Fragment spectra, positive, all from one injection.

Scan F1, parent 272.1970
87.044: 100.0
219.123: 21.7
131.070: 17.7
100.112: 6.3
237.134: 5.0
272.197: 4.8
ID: C13H26N3O3+; most likely C13H25N3O3 as [M+H]+. No structure assigned. It comes off at 2.2 min.
Annotated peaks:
272.197 = precursor
131.070 = C6H11O3+
100.112 = C6H14N+
87.044 = C4H7O2+

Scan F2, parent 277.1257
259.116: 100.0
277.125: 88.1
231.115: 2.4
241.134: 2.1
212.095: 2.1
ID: Best ion formula, uncertain: C10H22NaO7+. A better scan would help confirm this. It comes off at 2.3 min.
Annotated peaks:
277.125 = precursor
259.116 = C10H20NaO6+ (H2O lost)

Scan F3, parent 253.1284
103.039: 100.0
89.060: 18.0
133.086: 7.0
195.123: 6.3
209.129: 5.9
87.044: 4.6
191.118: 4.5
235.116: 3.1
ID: [M+H]+ of C10H20O7; best candidate, uncertain: O=C(CO)OCCOCCOCCOCCO. It comes off at 2.4 min.
Candidates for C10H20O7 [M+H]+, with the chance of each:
O=C(CO)OCCOCCOCCOCCO, p=0.52
something else, p=0.48
Annotated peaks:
195.123 = C8H19O5+ (C2H2O2 lost)
133.086 = C6H13O3+
103.039 = C4H7O3+
89.060 = C4H9O2+
87.044 = C4H7O2+

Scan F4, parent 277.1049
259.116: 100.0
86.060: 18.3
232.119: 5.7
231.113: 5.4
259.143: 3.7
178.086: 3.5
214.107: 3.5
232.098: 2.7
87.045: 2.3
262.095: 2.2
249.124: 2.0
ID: Composition C10H22KO6+; not identified further. Another ion of the same compound would help confirm this. It comes off at 2.5 min.

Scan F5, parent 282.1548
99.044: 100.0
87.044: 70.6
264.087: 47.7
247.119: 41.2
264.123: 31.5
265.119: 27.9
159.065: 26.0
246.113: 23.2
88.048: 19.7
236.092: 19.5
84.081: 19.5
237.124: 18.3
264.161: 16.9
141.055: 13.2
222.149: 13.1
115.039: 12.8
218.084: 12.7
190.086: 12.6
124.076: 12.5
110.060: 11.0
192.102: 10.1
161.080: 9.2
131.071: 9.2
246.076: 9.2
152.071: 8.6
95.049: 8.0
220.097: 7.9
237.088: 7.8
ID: Best ion formula, uncertain: C11H24NO7+. It comes off at 2.6 min.
Annotated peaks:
247.119 = C11H19O6+ (H2O + NH3 lost)
192.102 = C11H14NO2+ (H10O5 lost)
161.080 = C7H13O4+
152.071 = C8H10NO2+
141.055 = C7H9O3+
131.071 = C6H11O3+
124.076 = C7H10NO+
115.039 = C5H7O3+
110.060 = C6H8NO+
99.044 = C5H7O2+
95.049 = C6H7O+
87.044 = C4H7O2+
84.081 = C5H10N+

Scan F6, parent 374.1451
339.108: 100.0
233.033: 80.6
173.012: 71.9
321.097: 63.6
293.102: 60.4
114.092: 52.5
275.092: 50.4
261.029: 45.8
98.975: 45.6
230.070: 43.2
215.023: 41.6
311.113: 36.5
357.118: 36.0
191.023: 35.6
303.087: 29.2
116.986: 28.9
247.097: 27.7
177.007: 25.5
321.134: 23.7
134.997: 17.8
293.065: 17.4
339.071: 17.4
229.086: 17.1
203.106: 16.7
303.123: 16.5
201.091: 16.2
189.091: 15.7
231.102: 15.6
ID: Mass differences fit NH3 to 357.118, H2O + NH3 to 339.108. By mass alone: 114.092 C6H12NO+. Candidate ion formulas, none certain: C13H26N3NaO6P+ 0.12. It comes off at 2.7 min.

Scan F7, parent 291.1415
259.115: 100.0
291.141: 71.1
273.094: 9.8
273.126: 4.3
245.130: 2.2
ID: C11H24NaO7+; most likely C11H24O7 as [M+Na]+. No structure assigned. Another ion of the same compound would help confirm this. It comes off at 2.8 min.
Annotated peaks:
291.141 = precursor
259.115 = C10H20NaO6+ (CH4O lost)

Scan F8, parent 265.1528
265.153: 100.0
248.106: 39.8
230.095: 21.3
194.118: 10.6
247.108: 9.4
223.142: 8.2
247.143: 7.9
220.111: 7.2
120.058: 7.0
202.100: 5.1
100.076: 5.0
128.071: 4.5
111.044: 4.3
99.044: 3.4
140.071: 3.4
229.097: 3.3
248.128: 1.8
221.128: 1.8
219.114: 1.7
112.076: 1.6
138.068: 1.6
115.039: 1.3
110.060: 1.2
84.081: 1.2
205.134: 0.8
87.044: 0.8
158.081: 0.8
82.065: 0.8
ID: Composition C12H22N2NaO3+; not identified further. Another ion of the same compound would help confirm this. It comes off at 2.8 min.

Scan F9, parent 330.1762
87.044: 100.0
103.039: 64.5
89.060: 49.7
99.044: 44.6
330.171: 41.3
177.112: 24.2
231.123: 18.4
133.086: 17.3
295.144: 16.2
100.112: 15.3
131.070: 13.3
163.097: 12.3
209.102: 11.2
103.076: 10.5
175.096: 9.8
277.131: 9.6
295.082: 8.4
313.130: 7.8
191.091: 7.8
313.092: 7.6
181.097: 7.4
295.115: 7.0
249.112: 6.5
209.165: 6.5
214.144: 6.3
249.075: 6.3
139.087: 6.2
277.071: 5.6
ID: C12H28NO9+; most likely C12H24O9 as [M+NH4]+. No structure assigned. It comes off at 2.8 min.
Annotated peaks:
231.123 = C11H19O5+ (CH9NO4 lost)
214.144 = C11H20NO3+
209.102 = C8H17O6+
177.112 = C8H17O4+
175.096 = C8H15O4+
163.097 = C7H15O4+
133.086 = C6H13O3+
131.070 = C6H11O3+
103.076 = C5H11O2+
103.039 = C4H7O3+
99.044 = C5H7O2+
89.060 = C4H9O2+
87.044 = C4H7O2+

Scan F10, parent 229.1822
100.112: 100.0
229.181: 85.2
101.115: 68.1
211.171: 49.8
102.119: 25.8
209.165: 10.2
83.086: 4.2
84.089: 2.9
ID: Composition C12H23N2O2+; not identified further. The selected precursor is its M+2 isotope peak. It comes off at 3.0 min.

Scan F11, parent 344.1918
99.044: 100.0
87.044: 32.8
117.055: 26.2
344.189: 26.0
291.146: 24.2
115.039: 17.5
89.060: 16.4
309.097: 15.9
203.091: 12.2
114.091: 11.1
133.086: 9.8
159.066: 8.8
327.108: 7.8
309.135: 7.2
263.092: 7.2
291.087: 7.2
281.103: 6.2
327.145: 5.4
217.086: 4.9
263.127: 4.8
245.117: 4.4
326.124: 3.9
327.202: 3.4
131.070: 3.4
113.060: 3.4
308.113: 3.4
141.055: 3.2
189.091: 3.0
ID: By mass alone: 133.086 C6H13O3+, 117.055 C5H9O3+, 115.039 C5H7O3+, 114.091 C6H12NO+, 99.044 C5H7O2+, 89.060 C4H9O2+, 87.044 C4H7O2+. Candidate ion formulas, none certain: C13H30NO9+ 0.49. It comes off at 3.2 min.

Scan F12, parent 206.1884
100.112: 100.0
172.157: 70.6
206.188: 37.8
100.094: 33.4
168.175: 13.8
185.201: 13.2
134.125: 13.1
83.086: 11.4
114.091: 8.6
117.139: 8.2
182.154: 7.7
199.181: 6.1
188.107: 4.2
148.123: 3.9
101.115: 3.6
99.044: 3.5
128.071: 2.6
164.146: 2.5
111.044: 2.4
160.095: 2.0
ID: By mass alone: 168.175 C11H22N+, 117.139 C6H17N2+, 100.112 C6H14N+, 83.086 C6H11+. It comes off at 3.2 min.

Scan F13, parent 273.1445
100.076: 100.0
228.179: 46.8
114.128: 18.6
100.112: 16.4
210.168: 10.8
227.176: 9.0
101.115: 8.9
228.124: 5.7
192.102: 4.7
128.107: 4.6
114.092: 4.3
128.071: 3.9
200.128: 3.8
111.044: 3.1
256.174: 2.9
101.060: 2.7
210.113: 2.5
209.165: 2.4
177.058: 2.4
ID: By mass alone: 114.128 C7H16N+, 100.112 C6H14N+, 100.076 C5H10NO+. It comes off at 3.3 min.

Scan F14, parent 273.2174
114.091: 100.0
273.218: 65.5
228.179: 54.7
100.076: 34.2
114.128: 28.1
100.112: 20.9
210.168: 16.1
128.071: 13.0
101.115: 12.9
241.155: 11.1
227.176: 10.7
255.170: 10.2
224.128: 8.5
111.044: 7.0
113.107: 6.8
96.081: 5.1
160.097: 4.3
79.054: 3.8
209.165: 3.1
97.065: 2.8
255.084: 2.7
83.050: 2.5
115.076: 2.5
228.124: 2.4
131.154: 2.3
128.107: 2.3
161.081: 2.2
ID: C14H29N2O3+; most likely C14H28N2O3 as [M+H]+. No structure assigned. It comes off at 3.3 min.
Candidates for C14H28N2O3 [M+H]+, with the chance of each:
6-acetamido-N-(6-hydroxyhexyl)hexanamide, CC(=O)NCCCCCC(=O)NCCCCCCO, p=0.11
ethyl 6-(6-aminohexanoylamino)hexanoate, CCOC(=O)CCCCCNC(=O)CCCCCN, p=0.04
CC(=O)NCCCCCCNC(=O)CCCCCO (in silico), p=0.04
something else, p=0.81
Annotated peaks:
273.218 = precursor
227.176 = C12H23N2O2+ (C2H6O lost)
160.097 = C7H14NO3+
128.071 = C6H10NO2+
114.128 = C7H16N+
114.091 = C6H12NO+
113.107 = C6H13N2+
111.044 = C6H7O2+
100.112 = C6H14N+
100.076 = C5H10NO+
96.081 = C6H10N+

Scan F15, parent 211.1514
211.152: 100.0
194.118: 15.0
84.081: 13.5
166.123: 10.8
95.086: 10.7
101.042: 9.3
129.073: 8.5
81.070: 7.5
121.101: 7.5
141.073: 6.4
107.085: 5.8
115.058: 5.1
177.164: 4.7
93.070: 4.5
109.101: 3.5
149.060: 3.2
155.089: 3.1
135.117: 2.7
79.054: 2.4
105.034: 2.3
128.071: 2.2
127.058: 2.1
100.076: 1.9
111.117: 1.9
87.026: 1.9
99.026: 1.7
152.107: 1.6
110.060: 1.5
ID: Mass differences fit H2S to 177.164, C4H8 to 155.089. By mass alone: 135.117 C10H15+, 121.101 C9H13+, 111.117 C8H15+, 109.101 C8H13+, 107.085 C8H11+, 100.076 C5H10NO+, 95.086 C7H11+, 93.070 C7H9+, 84.081 C5H10N+, 81.070 C6H9+, 79.054 C6H7+. It comes off at 3.4 min.

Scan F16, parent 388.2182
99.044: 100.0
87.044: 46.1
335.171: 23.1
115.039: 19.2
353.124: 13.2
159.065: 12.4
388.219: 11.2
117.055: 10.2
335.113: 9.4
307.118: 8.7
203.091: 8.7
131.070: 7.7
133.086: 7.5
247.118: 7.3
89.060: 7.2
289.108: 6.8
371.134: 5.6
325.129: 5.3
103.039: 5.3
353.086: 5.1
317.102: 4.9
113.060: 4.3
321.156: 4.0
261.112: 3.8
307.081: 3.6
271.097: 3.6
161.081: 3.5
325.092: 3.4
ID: By mass alone: 159.065 C7H11O4+, 133.086 C6H13O3+, 131.070 C6H11O3+, 117.055 C5H9O3+, 115.039 C5H7O3+, 103.039 C4H7O3+, 99.044 C5H7O2+, 89.060 C4H9O2+, 87.044 C4H7O2+. Candidate ion formulas, none certain: C15H34NO10+ 0.24. It comes off at 3.5 min.

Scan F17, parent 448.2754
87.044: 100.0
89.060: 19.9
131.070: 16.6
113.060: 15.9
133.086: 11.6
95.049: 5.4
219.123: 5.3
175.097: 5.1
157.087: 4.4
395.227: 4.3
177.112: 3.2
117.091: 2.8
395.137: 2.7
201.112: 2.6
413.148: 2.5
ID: Best ion formula, uncertain: C18H42NO11+. It comes off at 3.8 min.
Annotated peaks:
395.227 = C18H35O9+ (2 H2O + NH3 lost)
219.123 = C10H19O5+
175.097 = C8H15O4+
157.087 = C8H13O3+
133.086 = C6H13O3+
131.070 = C6H11O3+
113.060 = C6H9O2+
95.049 = C6H7O+
89.060 = C4H9O2+
87.044 = C4H7O2+

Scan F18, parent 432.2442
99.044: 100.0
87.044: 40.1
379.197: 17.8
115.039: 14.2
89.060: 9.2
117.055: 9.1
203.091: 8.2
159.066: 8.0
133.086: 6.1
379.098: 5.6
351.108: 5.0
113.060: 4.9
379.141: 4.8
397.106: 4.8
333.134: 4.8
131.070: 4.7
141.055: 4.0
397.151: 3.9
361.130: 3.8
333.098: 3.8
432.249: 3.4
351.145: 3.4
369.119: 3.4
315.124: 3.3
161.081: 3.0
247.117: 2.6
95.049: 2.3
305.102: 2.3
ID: Candidate ion formulas, none certain: C17H38NO11+ 0.74. If C17H38NO11+: assigned ions: 379.197 C17H31O9+, 203.091 C9H15O5+, 159.066 C7H11O4+, 141.055 C7H9O3+, 133.086 C6H13O3+, 131.070 C6H11O3+, 117.055 C5H9O3+, 115.039 C5H7O3+, 113.060 C6H9O2+, 99.044 C5H7O2+, 89.060 C4H9O2+, 87.044 C4H7O2+. It comes off at 3.8 min.

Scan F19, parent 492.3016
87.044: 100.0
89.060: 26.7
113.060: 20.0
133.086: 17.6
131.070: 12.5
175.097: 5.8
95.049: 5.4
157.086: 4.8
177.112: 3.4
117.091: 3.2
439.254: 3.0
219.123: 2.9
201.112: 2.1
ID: Tentatively OCCOCCOCCOCCOCCOOCCOCCOCCOCCOCCO or a related isomer (C20H42O12, [M+NH4]+). Likely class: Organooxygen compounds. It comes off at 3.9 min.
Candidates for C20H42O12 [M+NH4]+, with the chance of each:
OCCOCCOCCOCCOCCOOCCOCCOCCOCCOCCO, p=0.20
something else, p=0.80
Annotated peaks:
175.097 = C8H15O4+
157.086 = C8H13O3+
133.086 = C6H13O3+
131.070 = C6H11O3+
113.060 = C6H9O2+
95.049 = C6H7O+
89.060 = C4H9O2+
87.044 = C4H7O2+

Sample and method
Source given for the study: environmental samples
MS platform: Q Exactive
Study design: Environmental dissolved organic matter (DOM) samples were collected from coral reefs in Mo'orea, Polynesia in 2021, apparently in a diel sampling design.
Setting: coral reef
Material: reef water dissolved organic matter
Project: Moorea2021 Diel PearlJam Recharge
Keywords: Coral reefs, DOM
Accession: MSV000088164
